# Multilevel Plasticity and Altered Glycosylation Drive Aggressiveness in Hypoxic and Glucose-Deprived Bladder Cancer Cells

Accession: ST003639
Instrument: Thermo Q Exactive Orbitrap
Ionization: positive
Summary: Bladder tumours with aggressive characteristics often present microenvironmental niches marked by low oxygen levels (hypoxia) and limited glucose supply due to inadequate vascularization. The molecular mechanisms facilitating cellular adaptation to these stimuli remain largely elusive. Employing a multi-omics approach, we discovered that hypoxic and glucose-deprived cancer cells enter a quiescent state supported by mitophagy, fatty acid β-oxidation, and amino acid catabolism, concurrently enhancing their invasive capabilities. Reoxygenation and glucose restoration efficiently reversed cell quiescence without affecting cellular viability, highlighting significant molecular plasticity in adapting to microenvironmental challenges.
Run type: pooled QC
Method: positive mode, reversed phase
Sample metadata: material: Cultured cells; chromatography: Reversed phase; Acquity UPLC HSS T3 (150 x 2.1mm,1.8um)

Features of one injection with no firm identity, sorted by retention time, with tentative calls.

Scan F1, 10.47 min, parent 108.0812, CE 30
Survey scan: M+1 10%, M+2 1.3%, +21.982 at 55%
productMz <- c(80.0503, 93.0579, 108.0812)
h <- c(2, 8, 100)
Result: Ion C7H10N+, likely [M+H]+ of C7H9N; structure open.
Candidates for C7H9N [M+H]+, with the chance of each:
  3-ethylpyridine, CCc1cccnc1 (37%)
  N-Methylaniline, CNc1ccccc1 (6%)
  4-Methylaniline, Cc1ccc(N)cc1 (5%)
  not listed (52%)
Fragment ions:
  108.0812 = C7H10N+ (precursor)
  93.0579 = C6H7N+•
  80.0503 = C5H6N+ loss of C2H4

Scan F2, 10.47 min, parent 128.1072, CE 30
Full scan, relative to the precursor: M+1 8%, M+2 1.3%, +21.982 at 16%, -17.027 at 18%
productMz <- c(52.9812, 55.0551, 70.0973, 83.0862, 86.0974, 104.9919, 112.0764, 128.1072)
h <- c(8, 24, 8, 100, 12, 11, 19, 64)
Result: [M+H]+ of C7H13NO; best candidate, uncertain: N-Cyclohexylformamide, O=CNC1CCCCC1.
Candidates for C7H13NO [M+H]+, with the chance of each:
  N-Cyclohexylformamide, O=CNC1CCCCC1 (53%)
  Cyclohexanecarboxamide, NC(=O)C1CCCCC1 (4%)
  not listed (43%)
Fragment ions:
  128.1072 = C7H14NO+ (precursor)
  112.0764 = C6H10NO+ loss of CH4
  86.0974 = C5H12N+ loss of C2H2O
  83.0862 = C6H11+ loss of CH3NO
  55.0551 = C4H7+ loss of C3H7NO

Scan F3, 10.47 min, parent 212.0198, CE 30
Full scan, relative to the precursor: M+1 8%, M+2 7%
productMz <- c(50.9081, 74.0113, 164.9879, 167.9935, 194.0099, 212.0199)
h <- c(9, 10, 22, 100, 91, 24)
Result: Ion C9H10NOS2+, likely [M+H]+ of C9H9NOS2; structure open.
Candidates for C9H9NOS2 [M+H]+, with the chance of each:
  2-(1,3-benzothiazol-2-ylsulfanyl)ethanol, OCCSc1nc2ccccc2s1 (11%)
  not listed (89%)
Fragment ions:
  212.0199 = C9H10NOS2+ (precursor)
  194.0099 = C9H8NS2+ loss of H2O
  167.9935 = C7H6NS2+ loss of C2H4O

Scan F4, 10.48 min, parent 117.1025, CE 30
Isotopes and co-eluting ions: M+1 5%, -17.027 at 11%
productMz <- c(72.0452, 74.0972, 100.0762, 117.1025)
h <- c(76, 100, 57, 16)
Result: [M+H]+ of C5H12N2O, probably 1,1-diethylurea, CCN(CC)C(N)=O. Class: Organic carbonic acids and derivatives.
Candidates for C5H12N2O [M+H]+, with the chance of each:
  1,1-diethylurea, CCN(CC)C(N)=O (75%)
  not listed (25%)
Fragment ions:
  117.1025 = C5H13N2O+ (precursor)
  100.0762 = C5H10NO+ loss of NH3
  74.0972 = C4H12N+ loss of HNCO
  72.0452 = C3H6NO+ loss of C2H7N

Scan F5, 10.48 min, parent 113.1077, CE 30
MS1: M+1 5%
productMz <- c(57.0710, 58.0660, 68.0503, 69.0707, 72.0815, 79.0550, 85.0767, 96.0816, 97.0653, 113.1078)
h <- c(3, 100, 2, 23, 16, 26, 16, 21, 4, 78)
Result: Ion C6H13N2+, likely [M+H]+ of C6H12N2; structure open.
Fragment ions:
  113.1078 = C6H13N2+ (precursor)
  96.0816 = C6H10N+ loss of NH3
  85.0767 = C4H9N2+ loss of C2H4
  72.0815 = C4H10N+ loss of C2H3N
  69.0707 = C5H9+ loss of CH4N2
  58.0660 = C3H8N+ loss of C3H5N

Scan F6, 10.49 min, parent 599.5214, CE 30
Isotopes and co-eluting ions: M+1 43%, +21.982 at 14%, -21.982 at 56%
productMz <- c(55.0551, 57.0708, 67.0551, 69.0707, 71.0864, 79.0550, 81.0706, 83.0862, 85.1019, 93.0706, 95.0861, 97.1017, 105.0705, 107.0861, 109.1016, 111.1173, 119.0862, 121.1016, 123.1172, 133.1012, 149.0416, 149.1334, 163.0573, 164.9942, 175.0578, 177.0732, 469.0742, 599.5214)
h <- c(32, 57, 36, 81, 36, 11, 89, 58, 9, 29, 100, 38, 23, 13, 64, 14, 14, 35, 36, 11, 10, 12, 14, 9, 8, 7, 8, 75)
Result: Low-mass fragments fit 149.1334 C11H17+, 133.1012 C10H13+, 123.1172 C9H15+, 121.1016 C9H13+, 119.0862 C9H11+, 111.1173 C8H15+, 109.1016 C8H13+, 107.0861 C8H11+, 105.0705 C8H9+, 97.1017 C7H13+, 95.0861 C7H11+, 93.0706 C7H9+, 85.1019 C6H13+, 83.0862 C6H11+, 81.0706 C6H9+, 79.0550 C6H7+, 71.0864 C5H11+, 69.0707 C5H9+, 67.0551 C5H7+, 57.0708 C4H9+, 55.0551 C4H7+.

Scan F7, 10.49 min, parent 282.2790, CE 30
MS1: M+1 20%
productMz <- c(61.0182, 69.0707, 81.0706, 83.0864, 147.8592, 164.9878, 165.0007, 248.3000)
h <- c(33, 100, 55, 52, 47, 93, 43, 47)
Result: The ion is C18H36NO+. Some main peaks are unassigned, so the spectrum may be mixed.

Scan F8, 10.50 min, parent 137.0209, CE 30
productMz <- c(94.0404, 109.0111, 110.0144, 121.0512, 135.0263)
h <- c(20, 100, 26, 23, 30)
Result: No confident match or formula. The spectrum may be mixed.
